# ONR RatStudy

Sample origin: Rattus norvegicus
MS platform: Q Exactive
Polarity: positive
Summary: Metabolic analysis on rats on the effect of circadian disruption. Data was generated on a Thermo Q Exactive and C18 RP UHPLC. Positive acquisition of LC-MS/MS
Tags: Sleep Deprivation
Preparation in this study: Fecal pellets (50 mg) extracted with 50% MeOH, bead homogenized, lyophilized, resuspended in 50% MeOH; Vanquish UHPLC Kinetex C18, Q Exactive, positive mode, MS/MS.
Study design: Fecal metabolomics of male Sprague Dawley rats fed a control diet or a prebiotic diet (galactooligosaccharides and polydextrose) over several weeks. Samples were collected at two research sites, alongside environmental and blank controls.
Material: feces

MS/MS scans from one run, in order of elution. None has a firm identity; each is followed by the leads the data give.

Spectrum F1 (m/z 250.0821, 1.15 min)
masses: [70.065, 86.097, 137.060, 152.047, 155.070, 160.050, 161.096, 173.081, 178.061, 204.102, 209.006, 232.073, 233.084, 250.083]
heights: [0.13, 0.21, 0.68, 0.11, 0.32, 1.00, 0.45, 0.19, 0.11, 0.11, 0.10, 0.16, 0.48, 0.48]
label: ["C4H8N+ (loss of C7H4N2O4)", null, "C8H9O2+ (loss of C3H3N3O2)", "C8H8O3+•", "C8H11O3+ (loss of C3HN3O)", "C8H6N3O+ (loss of C3H6O3)", "C9H11N3+•", null, "C8H8N3O2+ (loss of C3H4O2)", null, null, "C11H10N3O3+ (loss of H2O)", null, "C11H12N3O4+ (precursor)"]
Interpretation: Tentative composition C11H12N3O4+.

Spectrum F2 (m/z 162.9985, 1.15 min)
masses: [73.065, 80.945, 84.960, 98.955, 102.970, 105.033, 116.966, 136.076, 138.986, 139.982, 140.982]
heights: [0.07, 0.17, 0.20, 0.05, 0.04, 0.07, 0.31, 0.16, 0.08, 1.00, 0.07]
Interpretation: Likely inorganic or metal-containing ion.

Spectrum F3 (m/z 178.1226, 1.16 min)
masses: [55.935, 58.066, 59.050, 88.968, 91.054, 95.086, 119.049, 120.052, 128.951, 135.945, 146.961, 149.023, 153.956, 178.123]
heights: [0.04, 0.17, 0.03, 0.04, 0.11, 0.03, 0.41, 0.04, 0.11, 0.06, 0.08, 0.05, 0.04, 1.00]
label: [null, "C3H8N+ (loss of C8H8O)", "C3H7O+ (loss of C8H9N)", null, "C7H7+ (loss of C4H9NO)", "C7H11+ (loss of C4H5NO)", "C8H7O+ (loss of C3H9N)", null, null, null, null, null, null, "C11H16NO+ (precursor)"]
Interpretation: [M]+ of C11H16NO; a weak lead is trimethyl(phenacyl)azanium, C[N+](C)(C)CC(=O)c1ccccc1 or something close to it.
Chance of each structure for C11H16NO [M]+: trimethyl(phenacyl)azanium, C[N+](C)(C)CC(=O)c1ccccc1 (0.36); none of these (0.64)

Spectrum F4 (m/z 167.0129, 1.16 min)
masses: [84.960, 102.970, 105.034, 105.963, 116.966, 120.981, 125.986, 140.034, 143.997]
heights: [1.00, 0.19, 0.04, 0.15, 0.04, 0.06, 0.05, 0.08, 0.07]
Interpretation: Likely inorganic or metal-containing ion.

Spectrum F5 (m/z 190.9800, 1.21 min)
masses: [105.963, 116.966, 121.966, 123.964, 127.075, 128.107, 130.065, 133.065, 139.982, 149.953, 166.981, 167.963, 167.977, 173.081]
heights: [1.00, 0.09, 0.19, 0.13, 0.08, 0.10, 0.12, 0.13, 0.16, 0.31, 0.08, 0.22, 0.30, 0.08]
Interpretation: Likely inorganic or metal-containing ion.

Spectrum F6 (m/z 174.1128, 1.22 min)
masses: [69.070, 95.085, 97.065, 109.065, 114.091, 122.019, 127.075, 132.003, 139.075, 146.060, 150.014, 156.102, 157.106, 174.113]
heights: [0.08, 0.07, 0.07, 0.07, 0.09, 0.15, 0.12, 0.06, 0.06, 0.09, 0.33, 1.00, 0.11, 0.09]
label: ["C5H9+ (loss of C3H7NO3)", "C7H11+ (loss of CH5NO3)", "C6H9O+ (loss of C2H7NO2)", "C7H9O+ (loss of CH7NO2)", "C6H12NO+ (loss of C2H4O2)", null, "C7H11O2+ (loss of CH5NO)", null, "C8H11O2+ (loss of H2O + NH3)", null, null, "C8H14NO2+ (loss of H2O)", null, "C8H16NO3+ (precursor)"]
Interpretation: Ion C8H16NO3+, likely [M+H]+ of C8H15NO3; structure open.

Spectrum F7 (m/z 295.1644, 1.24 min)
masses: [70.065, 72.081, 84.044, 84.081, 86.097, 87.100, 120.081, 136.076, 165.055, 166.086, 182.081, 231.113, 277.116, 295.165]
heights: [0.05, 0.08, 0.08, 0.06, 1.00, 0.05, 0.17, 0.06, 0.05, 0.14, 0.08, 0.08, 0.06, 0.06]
label: ["C4H8N+", "C4H10N+", "C4H6NO+", "C5H10N+", "C5H12N+", null, "C8H10N+ (loss of C7H13NO4)", "C8H10NO+ (loss of C7H13NO3)", "C9H9O3+ (loss of C6H14N2O)", "C9H12NO2+ (loss of C6H11NO2)", "C9H12NO3+ (loss of C6H11NO)", "C13H15N2O2+ (loss of C2H8O2)", null, "C15H23N2O4+ (precursor)"]
Interpretation: [M+H]+ of C15H22N2O4; a weak lead is H-Leu-Tyr-OH, CC(C)CC(N)C(=O)NC(Cc1ccc(O)cc1)C(=O)O or something close to it. Class: Carboxylic acids and derivatives.
Chance of each structure for C15H22N2O4 [M+H]+: H-Leu-Tyr-OH, CC(C)CC(N)C(=O)NC(Cc1ccc(O)cc1)C(=O)O (0.55); Ile-Tyr, CCC(C)C(N)C(=O)NC(Cc1ccc(O)cc1)C(=O)O (0.11); none of these (0.34)

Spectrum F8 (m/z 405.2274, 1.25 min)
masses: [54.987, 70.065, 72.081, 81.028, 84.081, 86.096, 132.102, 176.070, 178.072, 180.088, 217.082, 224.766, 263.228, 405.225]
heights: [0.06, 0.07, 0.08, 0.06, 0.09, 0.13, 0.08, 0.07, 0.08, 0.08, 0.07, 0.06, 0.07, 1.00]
label: [null, "C4H8N+", "C4H10N+", null, "C5H10N+", "C5H12N+", "C6H14NO2+", "C10H10NO2+", null, "C9H12N2O2+•", null, null, null, "C24H29N4O2+ (precursor)"]
Interpretation: Tentative composition C24H29N4O2+. A better scan would help confirm this.
Chance of each structure for C24H28N4O2 [M+H]+: CCCN1CC=C2C(C#N)(C#N)C(N)=C(C)C(c3ccc(C(=O)OC)cc3)C2(C)C1 (0.31); none of these (0.69)

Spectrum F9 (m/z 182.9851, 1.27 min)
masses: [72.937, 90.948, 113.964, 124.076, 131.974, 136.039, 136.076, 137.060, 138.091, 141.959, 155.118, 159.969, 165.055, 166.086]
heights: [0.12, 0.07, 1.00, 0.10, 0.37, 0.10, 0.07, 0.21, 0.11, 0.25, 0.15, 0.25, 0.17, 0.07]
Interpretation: Likely inorganic or metal-containing ion. A better scan would help confirm this.

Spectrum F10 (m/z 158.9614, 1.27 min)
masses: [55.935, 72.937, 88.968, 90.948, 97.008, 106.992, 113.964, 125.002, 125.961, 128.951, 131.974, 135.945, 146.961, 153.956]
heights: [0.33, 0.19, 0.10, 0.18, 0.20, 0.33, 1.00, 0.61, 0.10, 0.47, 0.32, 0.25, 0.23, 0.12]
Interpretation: Likely inorganic or metal-containing ion.

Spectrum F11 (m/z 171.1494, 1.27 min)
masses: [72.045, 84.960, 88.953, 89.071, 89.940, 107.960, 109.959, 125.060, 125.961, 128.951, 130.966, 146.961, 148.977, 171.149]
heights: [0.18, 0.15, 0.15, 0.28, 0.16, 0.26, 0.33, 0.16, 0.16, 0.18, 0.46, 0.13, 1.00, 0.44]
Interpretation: Tentative composition C9H19N2O+. Some main peaks are unassigned, so the spectrum may be mixed.

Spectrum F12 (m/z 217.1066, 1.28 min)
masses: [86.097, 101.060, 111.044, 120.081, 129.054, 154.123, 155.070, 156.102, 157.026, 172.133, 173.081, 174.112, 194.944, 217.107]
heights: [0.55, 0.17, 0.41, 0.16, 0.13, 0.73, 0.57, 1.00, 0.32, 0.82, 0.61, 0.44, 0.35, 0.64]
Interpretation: Tentative composition C9H14N4NaO+. A better scan would help confirm this.

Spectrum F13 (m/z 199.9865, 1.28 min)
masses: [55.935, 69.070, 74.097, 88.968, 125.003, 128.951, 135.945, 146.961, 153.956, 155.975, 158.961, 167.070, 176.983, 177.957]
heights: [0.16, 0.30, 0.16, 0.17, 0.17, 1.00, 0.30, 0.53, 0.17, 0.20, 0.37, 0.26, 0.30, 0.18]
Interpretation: Likely inorganic or metal-containing ion.

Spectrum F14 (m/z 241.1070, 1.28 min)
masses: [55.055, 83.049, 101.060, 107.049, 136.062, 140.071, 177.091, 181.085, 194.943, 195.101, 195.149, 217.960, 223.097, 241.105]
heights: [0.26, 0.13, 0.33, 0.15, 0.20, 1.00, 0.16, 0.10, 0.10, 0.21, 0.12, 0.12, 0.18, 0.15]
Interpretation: Tentative composition C12H17O5+.

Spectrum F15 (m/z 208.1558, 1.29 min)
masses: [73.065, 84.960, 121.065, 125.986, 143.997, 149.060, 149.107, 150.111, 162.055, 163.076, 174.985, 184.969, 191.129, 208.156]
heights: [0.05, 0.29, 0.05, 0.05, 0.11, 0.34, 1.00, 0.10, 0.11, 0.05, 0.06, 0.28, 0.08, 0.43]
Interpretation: Tentative composition C10H18N5+. This spectrum alone may not be enough to confirm it.

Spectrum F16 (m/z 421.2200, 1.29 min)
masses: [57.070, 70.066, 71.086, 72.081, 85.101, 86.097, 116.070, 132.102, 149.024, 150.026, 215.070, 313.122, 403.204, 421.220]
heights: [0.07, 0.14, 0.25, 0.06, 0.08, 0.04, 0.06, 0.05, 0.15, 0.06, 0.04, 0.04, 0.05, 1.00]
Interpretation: Fragments with one fitting formula: 116.070 C5H10NO2+, 86.097 C5H12N+, 85.101 C6H13+, 72.081 C4H10N+, 71.086 C5H11+, 70.066 C4H8N+, 57.070 C4H9+. Formula: undetermined. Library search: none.

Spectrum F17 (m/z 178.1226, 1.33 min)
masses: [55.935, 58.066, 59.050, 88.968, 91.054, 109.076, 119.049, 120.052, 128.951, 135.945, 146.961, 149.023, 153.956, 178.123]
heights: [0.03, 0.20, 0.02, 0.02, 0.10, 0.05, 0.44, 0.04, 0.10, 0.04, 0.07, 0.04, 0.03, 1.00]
label: [null, "C3H8N+ (loss of C8H8O)", "C3H7O+ (loss of C8H9N)", null, "C7H7+ (loss of C4H9NO)", null, "C8H7O+ (loss of C3H9N)", null, null, null, null, null, null, "C11H16NO+ (precursor)"]
Interpretation: [M]+ of C11H16NO; a weak lead is trimethyl(phenacyl)azanium, C[N+](C)(C)CC(=O)c1ccccc1 or something close to it.
Chance of each structure for C11H16NO [M]+: trimethyl(phenacyl)azanium, C[N+](C)(C)CC(=O)c1ccccc1 (0.36); none of these (0.64)

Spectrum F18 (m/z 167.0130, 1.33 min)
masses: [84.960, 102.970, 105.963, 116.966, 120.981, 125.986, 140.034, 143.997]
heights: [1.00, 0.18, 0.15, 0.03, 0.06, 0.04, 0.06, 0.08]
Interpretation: Likely inorganic or metal-containing ion.

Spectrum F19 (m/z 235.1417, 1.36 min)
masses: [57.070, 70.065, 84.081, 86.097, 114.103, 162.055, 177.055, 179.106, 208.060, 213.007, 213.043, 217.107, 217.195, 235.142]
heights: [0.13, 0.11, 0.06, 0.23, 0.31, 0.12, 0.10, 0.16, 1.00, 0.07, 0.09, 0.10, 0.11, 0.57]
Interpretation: Fragments with one fitting formula: 86.097 C5H12N+, 84.081 C5H10N+, 70.065 C4H8N+, 57.070 C4H9+. Formula: undetermined. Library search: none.

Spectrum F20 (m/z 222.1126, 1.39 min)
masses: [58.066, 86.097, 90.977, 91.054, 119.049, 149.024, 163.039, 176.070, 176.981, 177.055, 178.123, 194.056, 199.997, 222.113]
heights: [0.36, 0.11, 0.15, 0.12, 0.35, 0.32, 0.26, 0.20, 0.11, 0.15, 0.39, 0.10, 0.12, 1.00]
label: ["C3H8N+ (loss of C9H8O3)", "C5H12N+ (loss of C7H4O3)", null, "C7H7+ (loss of C5H9NO3)", "C8H7O+ (loss of C4H9NO2)", "C8H5O3+ (loss of C4H11N)", "C9H7O3+ (loss of C3H9N)", "C10H10NO2+ (loss of C2H6O)", null, "C10H9O3+ (loss of C2H7N)", "C11H16NO+ (loss of CO2)", null, null, "C12H16NO3+ (precursor)"]
Interpretation: Ion C12H16NO3+, likely [M+H]+ of C12H15NO3; structure open.

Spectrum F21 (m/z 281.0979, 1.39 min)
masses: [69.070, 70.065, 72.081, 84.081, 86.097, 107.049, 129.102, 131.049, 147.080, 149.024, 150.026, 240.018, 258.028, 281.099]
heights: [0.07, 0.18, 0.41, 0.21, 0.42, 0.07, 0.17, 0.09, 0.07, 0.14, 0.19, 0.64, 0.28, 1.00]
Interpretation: Fragments with one fitting formula: 72.081 C4H10N+, 70.065 C4H8N+, 69.070 C5H9+. Formula: undetermined. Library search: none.

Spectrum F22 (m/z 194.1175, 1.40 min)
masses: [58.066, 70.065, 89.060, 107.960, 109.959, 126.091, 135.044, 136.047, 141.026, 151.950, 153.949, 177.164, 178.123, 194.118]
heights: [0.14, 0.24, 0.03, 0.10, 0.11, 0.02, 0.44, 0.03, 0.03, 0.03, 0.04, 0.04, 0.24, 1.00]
label: ["C3H8N+ (loss of C8H8O2)", "C4H8N+ (loss of C7H8O2)", null, null, null, "C7H12NO+ (loss of C4H4O)", "C8H7O2+ (loss of C3H9N)", null, null, null, null, null, null, "C11H16NO2+ (precursor)"]
Interpretation: Ion C11H16NO2+, likely [M+H]+ of C11H15NO2; structure open.

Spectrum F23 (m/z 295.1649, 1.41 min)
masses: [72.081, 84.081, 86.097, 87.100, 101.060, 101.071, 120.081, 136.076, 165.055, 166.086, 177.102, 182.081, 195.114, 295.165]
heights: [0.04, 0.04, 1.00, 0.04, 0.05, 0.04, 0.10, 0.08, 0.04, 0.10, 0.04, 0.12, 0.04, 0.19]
label: ["C4H10N+", null, "C5H12N+", null, "C5H9O2+ (loss of C10H14N2O2)", null, "C8H10N+ (loss of C7H13NO4)", "C8H10NO+ (loss of C7H13NO3)", "C9H9O3+ (loss of C6H14N2O)", "C9H12NO2+ (loss of C6H11NO2)", "C10H13N2O+ (loss of C5H10O3)", "C9H12NO3+ (loss of C6H11NO)", null, "C15H23N2O4+ (precursor)"]
Interpretation: [M+H]+ of C15H22N2O4; a weak lead is H-Leu-Tyr-OH, CC(C)CC(N)C(=O)NC(Cc1ccc(O)cc1)C(=O)O or something close to it. Class: Carboxylic acids and derivatives.
Chance of each structure for C15H22N2O4 [M+H]+: H-Leu-Tyr-OH, CC(C)CC(N)C(=O)NC(Cc1ccc(O)cc1)C(=O)O (0.62); Ile-Tyr, CCC(C)C(N)C(=O)NC(Cc1ccc(O)cc1)C(=O)O (0.11); none of these (0.27)

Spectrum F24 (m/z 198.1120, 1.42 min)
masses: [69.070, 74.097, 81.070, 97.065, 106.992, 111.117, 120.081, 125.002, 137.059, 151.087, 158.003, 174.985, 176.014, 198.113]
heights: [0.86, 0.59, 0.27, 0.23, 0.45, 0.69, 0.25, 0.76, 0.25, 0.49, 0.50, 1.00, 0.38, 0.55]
label: ["C5H9+ (loss of C5H7NO3)", "C4H12N+ (loss of C6H4O3)", "C6H9+ (loss of C4H7NO3)", "C6H9O+ (loss of C4H7NO2)", null, "C8H15+ (loss of C2HNO3)", "C8H10N+ (loss of C2H6O3)", null, "C8H9O2+ (loss of C2H7NO)", null, null, null, null, "C10H16NO3+ (precursor)"]
Interpretation: Tentative composition C10H16NO3+.

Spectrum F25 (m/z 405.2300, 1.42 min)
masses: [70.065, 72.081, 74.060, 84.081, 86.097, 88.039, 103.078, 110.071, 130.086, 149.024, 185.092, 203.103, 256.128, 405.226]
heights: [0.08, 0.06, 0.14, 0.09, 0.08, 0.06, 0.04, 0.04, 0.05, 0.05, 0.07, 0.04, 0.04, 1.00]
label: ["C4H8N+", "C4H10N+", "C3H8NO+", "C5H10N+", "C5H12N+", "C3H6NO2+", null, "C5H8N3+", "C6H12NO2+", null, null, null, null, "C24H29N4O2+ (precursor)"]
Interpretation: [M+H]+ of C24H28N4O2; best candidate, uncertain: CCCN1CC=C2C(C#N)(C#N)C(N)=C(C)C(c3ccc(C(=O)OC)cc3)C2(C)C1. A better scan would help confirm this.
Chance of each structure for C24H28N4O2 [M+H]+: CCCN1CC=C2C(C#N)(C#N)C(N)=C(C)C(c3ccc(C(=O)OC)cc3)C2(C)C1 (0.54); none of these (0.46)

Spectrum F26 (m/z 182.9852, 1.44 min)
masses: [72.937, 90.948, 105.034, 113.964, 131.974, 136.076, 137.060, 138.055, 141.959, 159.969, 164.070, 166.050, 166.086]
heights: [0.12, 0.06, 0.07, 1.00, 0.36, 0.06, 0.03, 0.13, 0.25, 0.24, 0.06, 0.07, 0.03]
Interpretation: Likely inorganic or metal-containing ion.

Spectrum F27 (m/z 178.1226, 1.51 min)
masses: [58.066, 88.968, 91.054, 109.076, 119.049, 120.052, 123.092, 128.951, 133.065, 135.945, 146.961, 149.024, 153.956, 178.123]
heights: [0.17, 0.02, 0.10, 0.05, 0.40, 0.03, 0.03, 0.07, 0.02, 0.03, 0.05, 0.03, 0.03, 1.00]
label: ["C3H8N+ (loss of C8H8O)", null, "C7H7+ (loss of C4H9NO)", null, "C8H7O+ (loss of C3H9N)", null, null, null, "C9H9O+ (loss of C2H7N)", null, null, null, null, "C11H16NO+ (precursor)"]
Interpretation: [M]+ of C11H16NO; best candidate, uncertain: trimethyl(phenacyl)azanium, C[N+](C)(C)CC(=O)c1ccccc1.
Chance of each structure for C11H16NO [M]+: trimethyl(phenacyl)azanium, C[N+](C)(C)CC(=O)c1ccccc1 (0.61); none of these (0.39)

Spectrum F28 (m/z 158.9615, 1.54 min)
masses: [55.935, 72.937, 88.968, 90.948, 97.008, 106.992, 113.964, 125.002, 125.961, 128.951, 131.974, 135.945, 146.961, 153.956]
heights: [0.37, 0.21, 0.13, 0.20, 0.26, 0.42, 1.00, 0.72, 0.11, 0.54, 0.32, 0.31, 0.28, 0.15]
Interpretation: Likely inorganic or metal-containing ion.

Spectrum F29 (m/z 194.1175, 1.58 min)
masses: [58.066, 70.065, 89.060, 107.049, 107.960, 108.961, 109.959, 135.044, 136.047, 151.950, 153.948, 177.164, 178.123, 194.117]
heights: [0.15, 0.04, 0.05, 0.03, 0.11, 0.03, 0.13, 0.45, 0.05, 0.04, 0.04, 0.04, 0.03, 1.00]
label: ["C3H8N+ (loss of C8H8O2)", "C4H8N+ (loss of C7H8O2)", null, "C7H7O+ (loss of C4H9NO)", null, null, null, "C8H7O2+ (loss of C3H9N)", null, null, null, null, null, "C11H16NO2+ (precursor)"]
Interpretation: Ion C11H16NO2+, likely [M+H]+ of C11H15NO2; structure open.
